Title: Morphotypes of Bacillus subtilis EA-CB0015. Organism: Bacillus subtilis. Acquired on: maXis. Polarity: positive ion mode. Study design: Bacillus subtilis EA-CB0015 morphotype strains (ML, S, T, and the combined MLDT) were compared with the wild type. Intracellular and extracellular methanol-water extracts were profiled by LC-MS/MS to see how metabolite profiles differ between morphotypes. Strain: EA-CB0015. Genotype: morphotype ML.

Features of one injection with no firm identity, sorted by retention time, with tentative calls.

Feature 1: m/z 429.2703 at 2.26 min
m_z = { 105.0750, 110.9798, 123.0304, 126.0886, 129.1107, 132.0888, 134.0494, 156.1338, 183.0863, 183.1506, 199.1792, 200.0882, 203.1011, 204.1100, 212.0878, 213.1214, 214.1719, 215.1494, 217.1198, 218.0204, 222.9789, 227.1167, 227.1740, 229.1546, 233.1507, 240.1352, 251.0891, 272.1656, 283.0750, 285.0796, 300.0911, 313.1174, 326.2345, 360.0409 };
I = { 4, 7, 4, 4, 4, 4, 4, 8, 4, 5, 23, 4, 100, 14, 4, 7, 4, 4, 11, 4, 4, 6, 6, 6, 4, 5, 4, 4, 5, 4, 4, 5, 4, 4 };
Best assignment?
Composition C20H37N4O6+; not identified further. A better scan would help confirm this.

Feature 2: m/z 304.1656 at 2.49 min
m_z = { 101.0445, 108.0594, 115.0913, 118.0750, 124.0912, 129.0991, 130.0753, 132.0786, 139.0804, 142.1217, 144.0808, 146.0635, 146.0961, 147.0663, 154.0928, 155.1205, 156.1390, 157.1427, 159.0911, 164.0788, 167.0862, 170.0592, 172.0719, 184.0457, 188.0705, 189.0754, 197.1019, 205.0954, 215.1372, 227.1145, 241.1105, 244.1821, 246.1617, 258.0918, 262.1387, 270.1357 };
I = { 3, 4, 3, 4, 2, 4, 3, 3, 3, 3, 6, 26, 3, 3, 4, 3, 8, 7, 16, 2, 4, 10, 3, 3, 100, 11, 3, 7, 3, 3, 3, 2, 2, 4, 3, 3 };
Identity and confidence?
Tentatively Val-trp, CC(C)C(N)C(=O)NC(Cc1c[nH]c2ccccc12)C(=O)O or a related isomer (C16H21N3O3, [M+H]+). Class: Carboxylic acids and derivatives. (p = 0.59).
Ranked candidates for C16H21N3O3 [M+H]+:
0.59 Val-trp, CC(C)C(N)C(=O)NC(Cc1c[nH]c2ccccc12)C(=O)O
0.07 2-(2-aminopentanoylamino)-3-(1H-indol-3-yl)propanoic acid, CCCC(N)C(=O)NC(Cc1c[nH]c2ccccc12)C(=O)O
0.04 tryptophylvaline, CC(C)C(NC(=O)C(N)Cc1c[nH]c2ccccc12)C(=O)O
0.30 none of these

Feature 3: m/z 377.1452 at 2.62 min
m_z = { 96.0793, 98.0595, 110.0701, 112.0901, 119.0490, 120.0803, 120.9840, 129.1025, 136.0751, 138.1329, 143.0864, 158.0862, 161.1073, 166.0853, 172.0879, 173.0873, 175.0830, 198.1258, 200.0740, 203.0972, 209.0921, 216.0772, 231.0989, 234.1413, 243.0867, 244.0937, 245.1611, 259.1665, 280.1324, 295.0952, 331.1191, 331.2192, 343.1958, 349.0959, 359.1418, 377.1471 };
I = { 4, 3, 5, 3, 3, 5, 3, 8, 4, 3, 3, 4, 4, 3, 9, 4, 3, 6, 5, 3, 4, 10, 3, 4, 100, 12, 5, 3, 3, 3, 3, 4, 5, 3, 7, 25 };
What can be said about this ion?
Likely Riboflavin, Cc1cc2nc3c(=O)[nH]c(=O)nc-3n(CC(O)C(O)C(O)CO)c2cc1C (C17H20N4O6, [M+H]+). (p = 0.76).
Ranked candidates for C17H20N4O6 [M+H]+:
0.76 Riboflavin, Cc1cc2nc3c(=O)[nH]c(=O)nc-3n(CC(O)C(O)C(O)CO)c2cc1C
0.06 Cc1cc2nc(-c3nnco3)c(=O)n(CC(O)C(O)C(O)CO)c2cc1C
0.05 Cc1cc2nc3[nH]c(=O)n(CC(O)C(O)C(O)CO)c(=O)c3nc2cc1C
0.13 none of these

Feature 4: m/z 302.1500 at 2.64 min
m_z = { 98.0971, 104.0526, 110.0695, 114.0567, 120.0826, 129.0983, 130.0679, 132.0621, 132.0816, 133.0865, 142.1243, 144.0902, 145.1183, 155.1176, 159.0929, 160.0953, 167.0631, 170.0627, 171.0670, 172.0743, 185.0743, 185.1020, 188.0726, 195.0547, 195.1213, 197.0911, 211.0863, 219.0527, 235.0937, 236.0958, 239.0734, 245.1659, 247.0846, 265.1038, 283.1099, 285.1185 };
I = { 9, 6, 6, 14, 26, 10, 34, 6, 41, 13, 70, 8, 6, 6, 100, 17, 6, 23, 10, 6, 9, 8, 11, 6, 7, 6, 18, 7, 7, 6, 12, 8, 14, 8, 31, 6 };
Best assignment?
Best ion formula, uncertain: C16H20N3O3+. (p = 0.54).
Ranked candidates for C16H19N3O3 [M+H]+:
0.20 trp-pro, NC(Cc1c[nH]c2ccccc12)C(=O)N1CCCC1C(=O)O
0.80 none of these

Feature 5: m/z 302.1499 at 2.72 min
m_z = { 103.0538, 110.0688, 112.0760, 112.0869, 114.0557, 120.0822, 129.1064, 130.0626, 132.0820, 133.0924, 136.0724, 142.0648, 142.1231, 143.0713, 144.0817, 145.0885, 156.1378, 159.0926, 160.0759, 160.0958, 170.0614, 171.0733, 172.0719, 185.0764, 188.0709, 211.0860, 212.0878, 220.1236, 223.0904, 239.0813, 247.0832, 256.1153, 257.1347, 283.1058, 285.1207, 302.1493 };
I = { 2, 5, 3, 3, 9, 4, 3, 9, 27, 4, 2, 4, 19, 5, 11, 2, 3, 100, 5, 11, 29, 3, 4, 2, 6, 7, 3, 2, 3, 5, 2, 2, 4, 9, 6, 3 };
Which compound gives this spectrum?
Tentatively trp-pro, NC(Cc1c[nH]c2ccccc12)C(=O)N1CCCC1C(=O)O or a related isomer (C16H19N3O3, [M+H]+). (p = 0.66).
Ranked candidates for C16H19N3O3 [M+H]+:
0.66 trp-pro, NC(Cc1c[nH]c2ccccc12)C(=O)N1CCCC1C(=O)O
0.34 none of these

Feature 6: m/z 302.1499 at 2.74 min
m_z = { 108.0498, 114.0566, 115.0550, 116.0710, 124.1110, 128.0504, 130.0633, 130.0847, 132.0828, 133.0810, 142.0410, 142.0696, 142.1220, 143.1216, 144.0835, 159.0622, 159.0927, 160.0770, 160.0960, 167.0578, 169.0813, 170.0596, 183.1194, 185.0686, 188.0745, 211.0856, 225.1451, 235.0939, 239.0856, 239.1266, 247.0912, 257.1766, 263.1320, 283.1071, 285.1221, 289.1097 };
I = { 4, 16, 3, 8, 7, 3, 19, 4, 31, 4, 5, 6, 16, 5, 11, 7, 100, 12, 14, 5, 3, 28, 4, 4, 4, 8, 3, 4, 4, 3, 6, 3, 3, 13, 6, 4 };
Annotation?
Tentatively trp-pro, NC(Cc1c[nH]c2ccccc12)C(=O)N1CCCC1C(=O)O or a related isomer (C16H19N3O3, [M+H]+). Class: Carboxylic acids and derivatives. (p = 0.65).
Ranked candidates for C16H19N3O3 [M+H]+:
0.65 trp-pro, NC(Cc1c[nH]c2ccccc12)C(=O)N1CCCC1C(=O)O
0.35 none of these

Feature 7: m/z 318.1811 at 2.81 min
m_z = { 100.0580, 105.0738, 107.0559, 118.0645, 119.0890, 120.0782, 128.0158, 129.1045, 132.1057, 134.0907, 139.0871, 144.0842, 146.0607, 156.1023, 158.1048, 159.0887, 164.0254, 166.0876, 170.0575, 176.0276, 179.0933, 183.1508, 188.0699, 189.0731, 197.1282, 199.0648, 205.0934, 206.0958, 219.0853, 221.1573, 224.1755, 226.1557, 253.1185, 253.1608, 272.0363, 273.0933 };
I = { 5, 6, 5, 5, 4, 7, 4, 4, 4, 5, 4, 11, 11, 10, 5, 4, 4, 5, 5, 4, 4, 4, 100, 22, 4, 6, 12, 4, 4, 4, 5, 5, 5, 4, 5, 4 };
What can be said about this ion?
Best ion formula, uncertain: C17H24N3O3+. (p = 0.52)

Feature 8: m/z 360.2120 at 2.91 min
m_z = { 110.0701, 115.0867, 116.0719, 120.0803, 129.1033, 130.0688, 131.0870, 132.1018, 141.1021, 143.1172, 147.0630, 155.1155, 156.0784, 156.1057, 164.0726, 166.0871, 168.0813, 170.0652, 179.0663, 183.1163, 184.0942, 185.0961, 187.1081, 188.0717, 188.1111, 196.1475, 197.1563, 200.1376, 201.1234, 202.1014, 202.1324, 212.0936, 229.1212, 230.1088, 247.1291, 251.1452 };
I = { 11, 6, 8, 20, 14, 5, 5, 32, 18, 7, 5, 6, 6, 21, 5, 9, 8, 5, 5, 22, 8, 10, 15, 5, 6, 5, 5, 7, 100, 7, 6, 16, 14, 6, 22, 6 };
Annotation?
Best ion formula, uncertain: C16H30N3O6+. (p = 0.59).
Ranked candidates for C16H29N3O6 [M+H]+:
0.14 Asp-Ile-Leu, CCC(C)C(NC(=O)C(N)CC(=O)O)C(=O)NC(CC(C)C)C(=O)O
0.11 Asp-Leu-Leu, CC(C)CC(NC(=O)C(CC(C)C)NC(=O)C(N)CC(=O)O)C(=O)O
0.10 Asp-Ile-Ile, CCC(C)C(NC(=O)C(NC(=O)C(N)CC(=O)O)C(C)CC)C(=O)O
0.06 Leu-Asp-Leu, CC(C)CC(N)C(=O)NC(CC(=O)O)C(=O)NC(CC(C)C)C(=O)O
0.03 Leu-Asp-Ile, CCC(C)C(NC(=O)C(CC(=O)O)NC(=O)C(N)CC(C)C)C(=O)O
0.56 none of these

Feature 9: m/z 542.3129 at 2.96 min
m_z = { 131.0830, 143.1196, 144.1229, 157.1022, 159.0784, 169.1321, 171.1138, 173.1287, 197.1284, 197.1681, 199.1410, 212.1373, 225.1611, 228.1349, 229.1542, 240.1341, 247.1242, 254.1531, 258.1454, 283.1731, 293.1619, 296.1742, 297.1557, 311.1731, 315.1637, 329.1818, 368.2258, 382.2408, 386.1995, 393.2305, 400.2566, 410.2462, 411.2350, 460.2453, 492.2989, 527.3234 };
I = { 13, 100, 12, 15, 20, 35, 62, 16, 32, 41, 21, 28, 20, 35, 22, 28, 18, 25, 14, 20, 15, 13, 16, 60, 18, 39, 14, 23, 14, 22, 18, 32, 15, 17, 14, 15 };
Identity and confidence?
Fragments with one fitting formula: 157.1022 C12H13+, 143.1196 C7H15N2O+.

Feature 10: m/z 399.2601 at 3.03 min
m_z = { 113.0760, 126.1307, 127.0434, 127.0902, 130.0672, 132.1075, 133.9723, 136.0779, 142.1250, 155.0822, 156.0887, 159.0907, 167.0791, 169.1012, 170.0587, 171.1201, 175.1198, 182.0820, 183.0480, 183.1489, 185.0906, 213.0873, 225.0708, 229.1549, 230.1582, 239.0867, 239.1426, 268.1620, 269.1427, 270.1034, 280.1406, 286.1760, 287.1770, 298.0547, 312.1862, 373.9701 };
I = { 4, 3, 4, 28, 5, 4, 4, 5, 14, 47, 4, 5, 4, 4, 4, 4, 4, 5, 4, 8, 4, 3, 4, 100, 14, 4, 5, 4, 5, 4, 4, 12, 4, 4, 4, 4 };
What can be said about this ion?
Ion C19H35N4O5+, likely [M+H]+ of C19H34N4O5; structure open. (p = 0.84).
Ranked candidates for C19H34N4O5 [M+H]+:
0.16 CCC(C)C(NC(=O)C1CCCN1C(=O)C(NC(=O)C(C)N)C(C)C)C(=O)O
0.05 CCC(C)C(N)C(=O)NCC(=O)N1CCCC1C(=O)NC(C(=O)O)C(C)CC (in silico)
0.79 none of these

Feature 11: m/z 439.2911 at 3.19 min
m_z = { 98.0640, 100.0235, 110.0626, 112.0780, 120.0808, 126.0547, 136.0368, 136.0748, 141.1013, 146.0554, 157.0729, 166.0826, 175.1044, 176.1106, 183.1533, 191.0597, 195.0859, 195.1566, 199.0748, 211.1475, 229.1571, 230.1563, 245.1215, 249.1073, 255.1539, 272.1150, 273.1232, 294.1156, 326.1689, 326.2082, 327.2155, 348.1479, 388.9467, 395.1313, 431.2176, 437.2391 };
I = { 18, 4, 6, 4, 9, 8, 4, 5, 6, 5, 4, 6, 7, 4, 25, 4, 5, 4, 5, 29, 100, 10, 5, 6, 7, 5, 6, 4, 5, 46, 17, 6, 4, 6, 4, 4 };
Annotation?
Best ion formula, uncertain: C22H39N4O5+. (p = 0.58).
Ranked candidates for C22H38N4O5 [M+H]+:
0.07 CC(C)CC(N)C(=O)N1CCCC1C(=O)N1CCCC1C(=O)NC(CC(C)C)C(=O)O
0.04 CCC(C)C(N)C(=O)N1CCCC1C(=O)N1CCCC1C(=O)NC(C(=O)O)C(C)CC (in silico)
0.03 CCC(C)C(N)C(=O)N1CCCC1C(=O)N1CCCC1C(=O)NC(CC(C)C)C(=O)O (in silico)
0.86 none of these

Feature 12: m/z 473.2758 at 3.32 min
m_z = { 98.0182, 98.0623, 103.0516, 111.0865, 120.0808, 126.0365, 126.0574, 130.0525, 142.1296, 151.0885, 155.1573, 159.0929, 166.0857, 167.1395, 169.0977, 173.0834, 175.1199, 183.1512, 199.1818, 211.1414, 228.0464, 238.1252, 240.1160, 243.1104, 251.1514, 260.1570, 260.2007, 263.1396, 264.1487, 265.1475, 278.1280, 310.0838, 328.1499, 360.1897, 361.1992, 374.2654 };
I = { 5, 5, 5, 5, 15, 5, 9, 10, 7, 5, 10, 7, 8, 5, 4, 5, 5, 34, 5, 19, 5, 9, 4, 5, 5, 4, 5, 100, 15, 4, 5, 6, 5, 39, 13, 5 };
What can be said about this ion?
Ion C25H37N4O5+, likely [M+H]+ of C25H36N4O5; structure open. A better scan would help confirm this. (p = 0.92).
Ranked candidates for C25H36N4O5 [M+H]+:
0.06 CCC(C)C(N)C(=O)N1CCCC1C(=O)N1CCCC1C(=O)NC(Cc1ccccc1)C(=O)O (in silico)
0.05 CC(C)CC(N)C(=O)N1CCCC1C(=O)N1CCCC1C(=O)NC(Cc1ccccc1)C(=O)O (in silico)
0.89 none of these

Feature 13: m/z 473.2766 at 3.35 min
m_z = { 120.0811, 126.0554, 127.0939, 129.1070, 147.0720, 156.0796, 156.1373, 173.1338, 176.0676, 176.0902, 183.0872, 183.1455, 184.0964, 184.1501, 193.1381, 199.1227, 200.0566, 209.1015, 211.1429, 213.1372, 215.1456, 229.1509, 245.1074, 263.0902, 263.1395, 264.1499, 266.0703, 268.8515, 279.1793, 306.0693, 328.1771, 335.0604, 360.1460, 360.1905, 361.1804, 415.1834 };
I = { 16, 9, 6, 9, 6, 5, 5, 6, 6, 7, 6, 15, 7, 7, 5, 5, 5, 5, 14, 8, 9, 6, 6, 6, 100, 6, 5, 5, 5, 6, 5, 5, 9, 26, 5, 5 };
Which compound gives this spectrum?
Ion C25H37N4O5+, likely [M+H]+ of C25H36N4O5; structure open. Class: Polypeptides. A better scan would help confirm this. (p = 0.91).
Ranked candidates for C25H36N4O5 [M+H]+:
0.06 CCC(C)C(N)C(=O)N1CCCC1C(=O)N1CCCC1C(=O)NC(Cc1ccccc1)C(=O)O (in silico)
0.05 CC(C)CC(N)C(=O)N1CCCC1C(=O)N1CCCC1C(=O)NC(Cc1ccccc1)C(=O)O (in silico)
0.89 none of these

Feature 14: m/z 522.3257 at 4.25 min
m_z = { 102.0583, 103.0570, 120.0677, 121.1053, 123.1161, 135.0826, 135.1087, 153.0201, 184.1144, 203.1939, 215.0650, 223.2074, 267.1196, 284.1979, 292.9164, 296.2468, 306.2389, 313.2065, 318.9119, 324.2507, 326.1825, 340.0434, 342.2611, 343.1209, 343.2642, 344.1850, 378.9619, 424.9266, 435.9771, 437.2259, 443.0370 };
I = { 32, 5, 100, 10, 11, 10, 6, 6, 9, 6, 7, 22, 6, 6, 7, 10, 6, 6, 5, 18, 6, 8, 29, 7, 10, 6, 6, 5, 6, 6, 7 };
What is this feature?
Best ion formula, uncertain: C25H48NO10+. A better scan would help confirm this. Some main peaks are unassigned, so the spectrum may be mixed.

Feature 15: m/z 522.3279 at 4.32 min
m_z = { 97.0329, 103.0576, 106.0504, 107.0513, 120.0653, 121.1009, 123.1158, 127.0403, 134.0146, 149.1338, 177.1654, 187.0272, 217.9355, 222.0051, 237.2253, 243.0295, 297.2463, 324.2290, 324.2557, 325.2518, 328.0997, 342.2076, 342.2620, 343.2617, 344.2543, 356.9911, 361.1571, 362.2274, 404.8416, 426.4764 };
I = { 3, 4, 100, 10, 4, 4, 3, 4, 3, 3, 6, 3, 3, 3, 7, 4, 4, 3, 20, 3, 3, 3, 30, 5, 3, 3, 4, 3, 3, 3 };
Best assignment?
Ion C25H48NO10+, likely [M+H]+ of C25H47NO10; structure open. (p = 0.83)
